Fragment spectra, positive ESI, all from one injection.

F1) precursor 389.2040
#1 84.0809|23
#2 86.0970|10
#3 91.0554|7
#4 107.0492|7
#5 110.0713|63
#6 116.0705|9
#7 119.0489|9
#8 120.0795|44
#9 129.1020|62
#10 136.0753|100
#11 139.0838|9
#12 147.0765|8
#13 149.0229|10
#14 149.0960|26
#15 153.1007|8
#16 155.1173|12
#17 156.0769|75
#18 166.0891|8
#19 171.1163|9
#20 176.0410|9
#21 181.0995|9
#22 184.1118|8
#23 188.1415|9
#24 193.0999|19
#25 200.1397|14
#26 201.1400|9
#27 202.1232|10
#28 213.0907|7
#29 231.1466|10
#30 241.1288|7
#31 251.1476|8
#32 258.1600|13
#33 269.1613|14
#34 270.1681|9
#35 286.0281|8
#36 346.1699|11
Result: Tentative composition C16H29N4O7+. The call may need more than this one scan. Estimated probability 0.57. Observed at 4.8 min.
Peaks:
- 84.0809 = C5H10N+
- 86.0970 = C5H12N+
- 91.0554 = C7H7+
- 107.0492 = C7H7O+
- 110.0713 = C5H8N3+
- 116.0705 = C5H10NO2+
- 119.0489 = C8H7O+
- 136.0753 = C8H10NO+
- 147.0765 = C5H11N2O3+
- 149.0229 = C8H5O3+
- 149.0960 = C10H13O+
- 155.1173 = C8H15N2O+
- 156.0769 = C6H10N3O2+
- 171.1163 = C13H15+
- 184.1118 = C13H14N+
- 200.1397 = C9H18N3O2+
- 201.1400 = C13H17N2+
- 202.1232 = C13H16NO+
- 213.0907 = C14H13O2+
- 258.1600 = C15H20N3O+

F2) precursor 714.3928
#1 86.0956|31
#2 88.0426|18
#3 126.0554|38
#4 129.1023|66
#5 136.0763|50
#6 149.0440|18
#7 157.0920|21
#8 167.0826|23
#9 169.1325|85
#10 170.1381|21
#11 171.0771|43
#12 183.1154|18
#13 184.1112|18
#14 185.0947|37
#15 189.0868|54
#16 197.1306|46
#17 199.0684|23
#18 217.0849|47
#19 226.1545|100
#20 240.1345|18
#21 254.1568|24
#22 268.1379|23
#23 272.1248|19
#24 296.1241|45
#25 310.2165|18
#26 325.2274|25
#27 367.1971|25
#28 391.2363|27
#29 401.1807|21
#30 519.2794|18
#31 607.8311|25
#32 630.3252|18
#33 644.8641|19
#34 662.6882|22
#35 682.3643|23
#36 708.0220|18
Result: Neutral losses: CH4O to 682.3643. By mass alone: 136.0763 C8H10NO+, 86.0956 C5H12N+. Observed at 4.8 min.

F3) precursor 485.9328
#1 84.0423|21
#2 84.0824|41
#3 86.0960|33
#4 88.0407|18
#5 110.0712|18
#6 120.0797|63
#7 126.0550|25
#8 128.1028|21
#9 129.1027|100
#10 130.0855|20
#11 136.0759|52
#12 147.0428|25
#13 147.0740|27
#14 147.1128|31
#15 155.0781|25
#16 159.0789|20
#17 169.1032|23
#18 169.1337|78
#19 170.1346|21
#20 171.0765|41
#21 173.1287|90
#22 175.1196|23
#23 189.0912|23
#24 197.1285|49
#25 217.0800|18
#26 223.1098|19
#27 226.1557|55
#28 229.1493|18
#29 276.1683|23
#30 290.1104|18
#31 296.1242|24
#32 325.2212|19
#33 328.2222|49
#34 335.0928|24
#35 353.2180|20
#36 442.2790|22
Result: By mass alone: 86.0960 C5H12N+. Observed at 4.8 min.

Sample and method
Organism: Solanum tuberosum
Mass spectrometer: maXis Impact
Method: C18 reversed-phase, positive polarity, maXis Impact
Treatment: Microwaved
Flesh color: White
Material: potato tuber
Strain: Atlantic
Study: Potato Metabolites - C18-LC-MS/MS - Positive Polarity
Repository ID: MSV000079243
